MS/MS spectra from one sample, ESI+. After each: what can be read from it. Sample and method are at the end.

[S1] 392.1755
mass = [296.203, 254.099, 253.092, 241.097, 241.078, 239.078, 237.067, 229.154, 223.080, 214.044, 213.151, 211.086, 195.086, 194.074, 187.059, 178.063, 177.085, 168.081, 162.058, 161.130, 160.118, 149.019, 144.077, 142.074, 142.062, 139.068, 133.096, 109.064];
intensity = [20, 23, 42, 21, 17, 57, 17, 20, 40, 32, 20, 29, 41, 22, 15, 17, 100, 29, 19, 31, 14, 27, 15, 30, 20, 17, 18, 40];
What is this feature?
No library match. Formula: undetermined. Fragments with one fitting formula: 133.096 C5H13N2O2+, 109.064 C7H9O+. Retention time: 369 s. Energy setting: 29.

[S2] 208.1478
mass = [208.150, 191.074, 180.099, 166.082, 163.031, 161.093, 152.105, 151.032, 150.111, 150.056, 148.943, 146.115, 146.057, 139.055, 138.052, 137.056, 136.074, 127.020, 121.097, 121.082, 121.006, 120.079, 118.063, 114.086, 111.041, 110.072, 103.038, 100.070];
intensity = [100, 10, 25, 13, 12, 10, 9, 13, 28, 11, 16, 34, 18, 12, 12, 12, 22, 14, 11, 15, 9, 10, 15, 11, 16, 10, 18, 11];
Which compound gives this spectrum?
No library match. Formula: undetermined. Retention time: 105 s. Energy setting: 14.

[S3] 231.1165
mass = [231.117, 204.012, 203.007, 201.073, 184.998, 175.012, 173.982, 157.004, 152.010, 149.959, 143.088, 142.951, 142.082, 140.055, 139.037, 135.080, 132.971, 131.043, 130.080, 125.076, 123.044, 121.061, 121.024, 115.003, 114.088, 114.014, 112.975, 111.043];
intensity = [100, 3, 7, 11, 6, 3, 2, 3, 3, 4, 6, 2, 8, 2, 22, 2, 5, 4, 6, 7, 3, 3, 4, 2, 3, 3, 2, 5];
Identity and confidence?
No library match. Formula: undetermined. Retention time: 261 s. Energy setting: 16.

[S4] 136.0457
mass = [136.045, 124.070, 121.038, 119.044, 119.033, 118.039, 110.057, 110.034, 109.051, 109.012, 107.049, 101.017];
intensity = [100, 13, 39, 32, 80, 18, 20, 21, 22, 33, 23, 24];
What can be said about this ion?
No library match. Formula: undetermined. Retention time: 81 s. Energy setting: 8.

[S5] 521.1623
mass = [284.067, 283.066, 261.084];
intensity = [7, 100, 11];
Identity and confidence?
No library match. Formula: undetermined. Retention time: 73 s. Energy setting: 39.

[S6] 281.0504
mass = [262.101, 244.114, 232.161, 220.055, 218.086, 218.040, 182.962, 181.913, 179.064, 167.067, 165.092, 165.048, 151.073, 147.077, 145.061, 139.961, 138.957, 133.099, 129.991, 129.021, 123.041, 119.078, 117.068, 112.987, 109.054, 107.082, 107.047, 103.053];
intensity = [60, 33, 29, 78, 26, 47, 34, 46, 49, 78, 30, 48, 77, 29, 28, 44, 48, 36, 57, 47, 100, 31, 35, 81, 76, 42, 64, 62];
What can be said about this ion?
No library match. Formula: undetermined. Fragments with one fitting formula: 117.068 C9H9+, 103.053 C8H7+. Retention time: 265 s. Energy setting: 20.

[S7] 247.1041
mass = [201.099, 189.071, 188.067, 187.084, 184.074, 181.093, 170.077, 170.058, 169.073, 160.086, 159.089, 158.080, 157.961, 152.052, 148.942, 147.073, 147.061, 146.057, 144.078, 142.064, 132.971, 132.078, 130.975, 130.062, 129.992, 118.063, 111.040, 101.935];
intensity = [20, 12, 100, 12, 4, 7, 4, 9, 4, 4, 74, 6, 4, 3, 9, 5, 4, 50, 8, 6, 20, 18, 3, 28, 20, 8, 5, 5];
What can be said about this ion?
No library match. Formula: undetermined. Precursor loses CH2O2 to 201.099. Fragments with one fitting formula: 158.080 C7H12NO3+. Retention time: 194 s. Energy setting: 17.3.

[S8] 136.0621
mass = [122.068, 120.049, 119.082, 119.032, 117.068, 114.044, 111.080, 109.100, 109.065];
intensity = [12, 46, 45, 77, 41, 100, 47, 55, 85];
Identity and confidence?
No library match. Formula: undetermined. Retention time: 301 s. Energy setting: 8.

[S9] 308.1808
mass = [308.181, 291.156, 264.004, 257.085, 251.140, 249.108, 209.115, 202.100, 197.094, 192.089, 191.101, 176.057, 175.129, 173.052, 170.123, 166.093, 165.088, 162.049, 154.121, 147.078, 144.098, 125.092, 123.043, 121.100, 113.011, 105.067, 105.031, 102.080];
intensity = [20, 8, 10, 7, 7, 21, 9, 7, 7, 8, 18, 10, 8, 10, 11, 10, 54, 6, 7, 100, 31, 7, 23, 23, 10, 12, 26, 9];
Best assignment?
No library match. Formula: undetermined. Precursor loses C3H9N to 249.108. Fragments with one fitting formula: 121.100 C9H13+. Retention time: 362 s. Energy setting: 22.

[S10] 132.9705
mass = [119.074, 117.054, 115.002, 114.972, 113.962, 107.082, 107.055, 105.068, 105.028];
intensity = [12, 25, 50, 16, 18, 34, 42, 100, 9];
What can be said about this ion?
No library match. Formula: undetermined. Retention time: 172 s. Energy setting: 8.

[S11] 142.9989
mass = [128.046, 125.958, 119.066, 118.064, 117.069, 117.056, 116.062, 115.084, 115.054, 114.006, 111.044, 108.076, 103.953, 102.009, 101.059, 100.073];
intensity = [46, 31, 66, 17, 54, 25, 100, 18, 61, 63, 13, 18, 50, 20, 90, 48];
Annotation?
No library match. Formula: undetermined. Retention time: 184 s. Energy setting: 9.

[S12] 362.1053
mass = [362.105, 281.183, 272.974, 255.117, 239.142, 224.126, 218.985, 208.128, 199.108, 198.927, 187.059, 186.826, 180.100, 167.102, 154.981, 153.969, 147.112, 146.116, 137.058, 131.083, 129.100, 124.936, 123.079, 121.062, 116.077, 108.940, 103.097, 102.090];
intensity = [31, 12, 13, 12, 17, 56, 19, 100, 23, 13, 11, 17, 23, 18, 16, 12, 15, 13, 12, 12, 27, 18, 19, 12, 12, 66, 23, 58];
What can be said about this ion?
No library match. Formula: undetermined. Fragments with one fitting formula: 147.112 C6H15N2O2+, 103.097 C3H11N4+. Retention time: 273 s. Energy setting: 26.5.

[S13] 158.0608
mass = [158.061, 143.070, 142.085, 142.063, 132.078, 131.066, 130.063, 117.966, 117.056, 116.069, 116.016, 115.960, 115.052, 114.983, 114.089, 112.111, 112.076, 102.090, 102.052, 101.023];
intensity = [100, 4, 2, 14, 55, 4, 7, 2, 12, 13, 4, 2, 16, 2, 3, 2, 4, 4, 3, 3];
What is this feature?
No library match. Formula: undetermined. Retention time: 92 s. Energy setting: 10.

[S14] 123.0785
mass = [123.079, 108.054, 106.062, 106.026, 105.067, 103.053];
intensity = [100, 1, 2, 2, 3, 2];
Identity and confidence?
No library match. Formula: undetermined. Precursor loses H2O to 105.067. Fragments with one fitting formula: 108.054 C5H6N3+. Retention time: 387 s. Energy setting: 7.

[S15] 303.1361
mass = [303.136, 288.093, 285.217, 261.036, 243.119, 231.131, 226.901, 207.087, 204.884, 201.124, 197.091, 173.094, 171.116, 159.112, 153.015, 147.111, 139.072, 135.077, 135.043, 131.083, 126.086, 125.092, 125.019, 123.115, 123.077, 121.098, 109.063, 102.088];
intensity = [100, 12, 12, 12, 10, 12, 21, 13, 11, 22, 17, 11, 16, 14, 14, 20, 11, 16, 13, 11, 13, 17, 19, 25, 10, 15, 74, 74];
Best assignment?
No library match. Formula: undetermined. Fragments with one fitting formula: 171.116 C13H15+, 147.111 C6H15N2O2+, 123.115 C9H15+. Retention time: 323 s. Energy setting: 22.

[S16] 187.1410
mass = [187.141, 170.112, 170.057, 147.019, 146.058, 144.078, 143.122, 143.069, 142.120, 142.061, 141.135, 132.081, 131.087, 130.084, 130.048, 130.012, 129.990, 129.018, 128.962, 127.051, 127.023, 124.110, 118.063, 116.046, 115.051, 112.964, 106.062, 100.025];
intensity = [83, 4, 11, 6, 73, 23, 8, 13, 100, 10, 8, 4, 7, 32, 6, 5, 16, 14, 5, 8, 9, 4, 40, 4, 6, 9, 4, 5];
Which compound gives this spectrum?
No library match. Formula: undetermined. Precursor loses CH3NO to 142.120. Retention time: 118 s. Energy setting: 13.

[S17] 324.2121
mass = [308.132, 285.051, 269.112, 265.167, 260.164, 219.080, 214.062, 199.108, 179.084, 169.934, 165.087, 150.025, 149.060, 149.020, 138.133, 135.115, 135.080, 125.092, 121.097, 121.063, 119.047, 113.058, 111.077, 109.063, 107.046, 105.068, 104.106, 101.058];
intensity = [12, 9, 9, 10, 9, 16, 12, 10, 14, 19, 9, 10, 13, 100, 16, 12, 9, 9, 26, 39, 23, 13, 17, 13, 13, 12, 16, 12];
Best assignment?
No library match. Formula: undetermined. Fragments with one fitting formula: 135.080 C9H11O+, 104.106 C5H14NO+. Often a marker: 104.106 (choline); isomers are possible. Retention time: 497 s. Energy setting: 23.

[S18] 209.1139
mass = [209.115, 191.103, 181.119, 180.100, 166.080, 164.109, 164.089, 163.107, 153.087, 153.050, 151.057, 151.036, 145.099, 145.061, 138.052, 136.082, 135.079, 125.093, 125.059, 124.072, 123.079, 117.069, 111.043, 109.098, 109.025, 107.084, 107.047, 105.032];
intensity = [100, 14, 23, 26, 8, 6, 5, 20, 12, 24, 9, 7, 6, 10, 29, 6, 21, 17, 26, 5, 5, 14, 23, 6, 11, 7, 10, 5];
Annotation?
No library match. Formula: undetermined. Precursor loses H2O to 191.103, CO to 181.119, C4H8 to 153.050, CH2O2 + H2O to 145.099. Fragments with one fitting formula: 107.084 C8H11+. Retention time: 358 s. Energy setting: 14.

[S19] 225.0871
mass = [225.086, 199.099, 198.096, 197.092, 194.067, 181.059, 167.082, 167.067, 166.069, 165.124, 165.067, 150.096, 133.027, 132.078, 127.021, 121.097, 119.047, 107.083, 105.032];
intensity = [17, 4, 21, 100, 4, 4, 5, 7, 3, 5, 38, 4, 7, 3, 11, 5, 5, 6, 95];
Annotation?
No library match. Formula: undetermined. Precursor loses CO to 197.092, C2H4O2 to 165.067. Retention time: 369 s. Energy setting: 16.

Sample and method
Organism: Homo sapiens
Mass spectrometer: Agilent 6550 QTOF
Run details: material: follicular fluid; clinical group: unexplained infertility; method: RPLC positive mode; sample source: Follicular fluid; fertility status: UI
Project: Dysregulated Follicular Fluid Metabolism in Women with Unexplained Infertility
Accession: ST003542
